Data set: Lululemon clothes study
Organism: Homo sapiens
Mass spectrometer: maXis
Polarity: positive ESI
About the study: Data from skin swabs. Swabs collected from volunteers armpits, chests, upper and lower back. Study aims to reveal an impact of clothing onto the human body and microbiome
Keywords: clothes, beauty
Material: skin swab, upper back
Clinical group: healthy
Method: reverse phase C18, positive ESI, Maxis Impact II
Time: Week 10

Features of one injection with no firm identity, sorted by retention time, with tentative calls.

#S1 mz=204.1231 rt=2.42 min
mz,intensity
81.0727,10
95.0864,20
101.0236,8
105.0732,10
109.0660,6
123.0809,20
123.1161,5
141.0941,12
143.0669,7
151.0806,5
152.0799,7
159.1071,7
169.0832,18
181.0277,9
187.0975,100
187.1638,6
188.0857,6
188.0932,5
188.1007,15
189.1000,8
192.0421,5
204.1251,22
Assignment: Likely formula C9H14O4 ([M+NH4]+, ion C9H18NO4+). This scan alone may not settle the call.
Fragment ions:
95.0864 C7H11+
101.0236 C4H5O3+
109.0660 C7H9O+ (loss of C2H9NO3)
123.0809 C8H11O+ (loss of CH7NO3)
187.0975 C9H15O4+ (loss of NH3)
188.0932 C8H14NO4+ (loss of CH4)
204.1251 C9H18NO4+ precursor

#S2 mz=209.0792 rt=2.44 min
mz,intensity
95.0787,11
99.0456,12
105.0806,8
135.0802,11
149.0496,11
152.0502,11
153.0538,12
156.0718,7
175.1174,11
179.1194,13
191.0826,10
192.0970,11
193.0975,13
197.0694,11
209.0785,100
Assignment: Tentative composition C11H13O4+. This scan alone may not settle the call.

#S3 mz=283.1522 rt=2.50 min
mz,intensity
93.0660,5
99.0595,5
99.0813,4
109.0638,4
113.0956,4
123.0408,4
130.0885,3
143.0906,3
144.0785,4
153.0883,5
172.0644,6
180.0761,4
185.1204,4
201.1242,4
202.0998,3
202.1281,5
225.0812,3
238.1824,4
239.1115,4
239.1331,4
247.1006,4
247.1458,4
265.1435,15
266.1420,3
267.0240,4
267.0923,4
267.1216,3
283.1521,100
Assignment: Tentative composition C15H23O5+. This scan alone may not settle the call.

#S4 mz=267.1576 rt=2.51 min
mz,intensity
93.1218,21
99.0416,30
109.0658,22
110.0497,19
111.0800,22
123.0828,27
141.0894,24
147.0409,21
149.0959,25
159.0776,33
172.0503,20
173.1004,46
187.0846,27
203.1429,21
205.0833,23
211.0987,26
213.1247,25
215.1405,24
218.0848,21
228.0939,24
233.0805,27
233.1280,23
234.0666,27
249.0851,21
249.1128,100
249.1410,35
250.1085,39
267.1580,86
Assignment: Tentative composition C15H23O4+. This scan alone may not settle the call. Some main peaks are unassigned, so the spectrum may be mixed.

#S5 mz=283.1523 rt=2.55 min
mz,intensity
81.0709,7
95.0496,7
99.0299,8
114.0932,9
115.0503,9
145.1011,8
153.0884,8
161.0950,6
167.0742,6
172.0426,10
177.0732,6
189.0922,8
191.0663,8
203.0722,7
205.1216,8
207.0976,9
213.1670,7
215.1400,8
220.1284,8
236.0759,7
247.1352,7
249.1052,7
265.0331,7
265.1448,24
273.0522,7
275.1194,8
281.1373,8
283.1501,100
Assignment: Small ions: 114.0932 C6H12NO+, 81.0709 C6H9+. No formula scored well. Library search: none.

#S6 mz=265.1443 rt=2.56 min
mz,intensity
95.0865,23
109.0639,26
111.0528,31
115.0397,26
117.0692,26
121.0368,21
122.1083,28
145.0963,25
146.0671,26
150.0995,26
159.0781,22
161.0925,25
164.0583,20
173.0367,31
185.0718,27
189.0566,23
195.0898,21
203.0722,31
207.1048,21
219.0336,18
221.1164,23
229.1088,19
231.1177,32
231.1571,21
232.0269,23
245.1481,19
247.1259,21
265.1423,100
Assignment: The ion is C15H21O4+. This scan alone may not settle the call. Some main peaks are unassigned, so the spectrum may be mixed.

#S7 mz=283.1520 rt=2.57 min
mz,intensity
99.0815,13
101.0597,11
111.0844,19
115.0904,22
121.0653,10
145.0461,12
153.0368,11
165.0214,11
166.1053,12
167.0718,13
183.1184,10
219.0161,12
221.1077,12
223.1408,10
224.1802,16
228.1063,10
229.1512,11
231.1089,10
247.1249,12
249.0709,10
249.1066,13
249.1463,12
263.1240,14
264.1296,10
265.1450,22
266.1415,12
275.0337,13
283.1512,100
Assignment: Tentative composition C15H23O5+. This scan alone may not settle the call. Some main peaks are unassigned, so the spectrum may be mixed.

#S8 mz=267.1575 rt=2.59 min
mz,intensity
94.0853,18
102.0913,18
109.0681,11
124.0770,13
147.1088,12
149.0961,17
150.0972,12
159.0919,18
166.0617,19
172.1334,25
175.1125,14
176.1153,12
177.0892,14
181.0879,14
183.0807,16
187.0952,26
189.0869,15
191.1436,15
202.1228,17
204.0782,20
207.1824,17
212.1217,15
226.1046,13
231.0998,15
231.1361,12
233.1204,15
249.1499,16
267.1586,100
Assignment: Tentative composition C15H23O4+. This scan alone may not settle the call.

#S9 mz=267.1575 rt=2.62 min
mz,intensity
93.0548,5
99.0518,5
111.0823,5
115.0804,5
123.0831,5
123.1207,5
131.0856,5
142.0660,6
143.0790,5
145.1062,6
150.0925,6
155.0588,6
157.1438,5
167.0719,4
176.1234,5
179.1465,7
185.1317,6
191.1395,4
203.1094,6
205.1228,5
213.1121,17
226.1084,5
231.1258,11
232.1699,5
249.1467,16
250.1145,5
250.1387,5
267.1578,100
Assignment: Tentative composition C15H23O4+.

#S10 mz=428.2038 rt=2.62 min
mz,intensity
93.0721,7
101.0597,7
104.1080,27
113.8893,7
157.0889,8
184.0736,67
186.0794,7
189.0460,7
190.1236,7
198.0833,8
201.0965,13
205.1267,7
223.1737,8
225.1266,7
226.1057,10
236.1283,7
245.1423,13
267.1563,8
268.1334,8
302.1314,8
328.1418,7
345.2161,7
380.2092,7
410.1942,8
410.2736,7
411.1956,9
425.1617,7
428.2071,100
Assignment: Tentatively the lipid LPC 9:1;O2 (C17H34NO9P, [M+H]+).
Fragment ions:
101.0597 C5H9O2+
104.1080 C5H14NO+
184.0736 C5H15NO4P+
190.1236 C12H16NO+
226.1057 C11H16NO4+
267.1563 C15H23O4+
268.1334 C10H23NO5P+
410.1942 C17H33NO8P+ (loss of H2O)
428.2071 C17H35NO9P+ precursor

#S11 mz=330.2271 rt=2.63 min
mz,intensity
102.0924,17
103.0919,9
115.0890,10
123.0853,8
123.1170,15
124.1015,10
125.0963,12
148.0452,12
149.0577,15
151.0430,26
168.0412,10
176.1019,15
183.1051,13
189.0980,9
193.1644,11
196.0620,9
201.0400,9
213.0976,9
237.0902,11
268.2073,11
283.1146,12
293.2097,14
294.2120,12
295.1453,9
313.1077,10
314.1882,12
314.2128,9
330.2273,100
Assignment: The ion is C17H32NO5+. This scan alone may not settle the call.

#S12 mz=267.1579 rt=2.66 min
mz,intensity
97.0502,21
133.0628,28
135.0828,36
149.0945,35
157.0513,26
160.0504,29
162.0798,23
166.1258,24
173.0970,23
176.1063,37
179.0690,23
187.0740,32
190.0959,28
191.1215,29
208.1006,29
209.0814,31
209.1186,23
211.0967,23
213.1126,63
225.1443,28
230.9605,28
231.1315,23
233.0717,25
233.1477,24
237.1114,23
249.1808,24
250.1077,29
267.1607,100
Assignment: Tentative composition C15H23O4+. This scan alone may not settle the call.

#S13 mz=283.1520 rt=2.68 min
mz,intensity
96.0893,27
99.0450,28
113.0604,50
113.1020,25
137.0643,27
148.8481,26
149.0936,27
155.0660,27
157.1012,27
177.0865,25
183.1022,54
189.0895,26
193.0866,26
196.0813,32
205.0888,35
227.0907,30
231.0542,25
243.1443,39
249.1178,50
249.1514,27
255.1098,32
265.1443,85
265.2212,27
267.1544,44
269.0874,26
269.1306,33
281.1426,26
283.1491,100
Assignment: Neutral losses: C4H8 to 227.0907. Candidate ion formulas, none certain: C15H23O5+ (score 0.83, explains 42%). The first would be C15H22O5 as [M+H]+. Under C15H23O5+: fragments: 265.1443 C15H21O4+, 227.0907 C11H15O5+, 193.0866 C11H13O3+, 189.0895 C12H13O2+, 183.1022 C10H15O3+, 157.1012 C12H13+, 113.0604 C6H9O2+, 99.0450 C5H7O2+. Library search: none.

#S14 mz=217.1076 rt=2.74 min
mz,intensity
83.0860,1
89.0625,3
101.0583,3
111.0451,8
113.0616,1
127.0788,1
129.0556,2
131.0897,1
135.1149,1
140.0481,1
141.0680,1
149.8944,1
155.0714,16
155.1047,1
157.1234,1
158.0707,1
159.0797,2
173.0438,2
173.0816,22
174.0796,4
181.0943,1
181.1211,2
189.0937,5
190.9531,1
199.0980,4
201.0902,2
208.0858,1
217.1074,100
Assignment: Tentatively Lactone G (AA-DEG), O=C1CCCCC(=O)OCCOCCO1 (C10H16O5, [M+H]+). This scan alone may not settle the call.
Structure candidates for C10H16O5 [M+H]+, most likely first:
Lactone G (AA-DEG), O=C1CCCCC(=O)OCCOCCO1 (58%)
something else (42%)
Fragment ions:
83.0860 C6H11+
101.0583 C5H9O2+
111.0451 C6H7O2+
113.0616 C6H9O2+
129.0556 C6H9O3+ (loss of C4H8O2)
155.0714 C8H11O3+ (loss of C2H6O2)
173.0438 C7H9O5+ (loss of C3H8)
173.0816 C8H13O4+ (loss of C2H4O)
199.0980 C10H15O4+ (loss of H2O)
217.1074 C10H17O5+ precursor

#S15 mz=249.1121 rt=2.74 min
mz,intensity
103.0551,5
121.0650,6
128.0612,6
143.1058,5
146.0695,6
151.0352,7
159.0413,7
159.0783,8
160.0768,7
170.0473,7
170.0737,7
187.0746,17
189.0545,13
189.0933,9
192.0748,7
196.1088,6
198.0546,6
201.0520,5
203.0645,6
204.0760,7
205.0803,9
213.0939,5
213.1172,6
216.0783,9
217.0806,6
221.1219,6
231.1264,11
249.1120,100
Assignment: Tentative composition C14H17O4+.

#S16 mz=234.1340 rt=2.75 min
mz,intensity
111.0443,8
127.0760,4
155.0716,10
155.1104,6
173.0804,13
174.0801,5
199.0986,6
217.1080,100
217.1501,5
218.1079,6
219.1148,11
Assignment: [M+NH4]+ of C10H16O5, probably Lactone G (AA-DEG), O=C1CCCCC(=O)OCCOCCO1.
Structure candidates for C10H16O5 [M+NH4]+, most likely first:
Lactone G (AA-DEG), O=C1CCCCC(=O)OCCOCCO1 (86%)
something else (14%)
Fragment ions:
111.0443 C6H7O2+
127.0760 C7H11O2+
155.0716 C8H11O3+ (loss of C2H9NO2)
173.0804 C8H13O4+ (loss of C2H7NO)
199.0986 C10H15O4+ (loss of H2O + NH3)
217.1080 C10H17O5+ (loss of NH3)

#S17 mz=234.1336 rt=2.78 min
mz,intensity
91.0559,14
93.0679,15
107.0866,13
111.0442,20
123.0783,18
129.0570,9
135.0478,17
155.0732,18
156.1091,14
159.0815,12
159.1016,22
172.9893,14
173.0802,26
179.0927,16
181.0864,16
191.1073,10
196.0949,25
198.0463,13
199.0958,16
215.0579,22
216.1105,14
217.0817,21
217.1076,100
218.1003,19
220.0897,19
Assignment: Tentative composition C10H20NO5+.
Fragment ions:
91.0559 C7H7+
107.0866 C8H11+
111.0442 C6H7O2+
159.1016 C8H15O3+ (loss of C2H5NO2)
173.0802 C8H13O4+ (loss of C2H7NO)
179.0927 C7H15O5+ (loss of C3H5N)
181.0864 C10H13O3+ (loss of 2 H2O + NH3)
199.0958 C10H15O4+ (loss of H2O + NH3)
217.1076 C10H17O5+ (loss of NH3)
218.1003 C9H16NO5+ (loss of CH4)

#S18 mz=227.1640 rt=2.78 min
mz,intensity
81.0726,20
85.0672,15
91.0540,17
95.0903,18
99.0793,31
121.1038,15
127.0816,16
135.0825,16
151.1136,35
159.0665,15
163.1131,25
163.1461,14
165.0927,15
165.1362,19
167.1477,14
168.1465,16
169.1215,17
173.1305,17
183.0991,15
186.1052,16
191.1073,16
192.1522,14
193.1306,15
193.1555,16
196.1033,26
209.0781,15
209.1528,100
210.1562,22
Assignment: Tentative composition C13H23O3+. Some main peaks are unassigned, so the spectrum may be mixed.

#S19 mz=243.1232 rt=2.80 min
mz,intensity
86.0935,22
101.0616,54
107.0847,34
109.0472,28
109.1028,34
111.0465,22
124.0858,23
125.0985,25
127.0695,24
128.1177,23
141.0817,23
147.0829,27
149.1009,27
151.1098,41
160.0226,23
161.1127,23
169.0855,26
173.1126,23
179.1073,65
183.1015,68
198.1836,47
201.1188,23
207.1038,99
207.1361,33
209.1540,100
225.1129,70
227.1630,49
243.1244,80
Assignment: Tentative composition C12H19O5+. This ion alone may not settle the call.
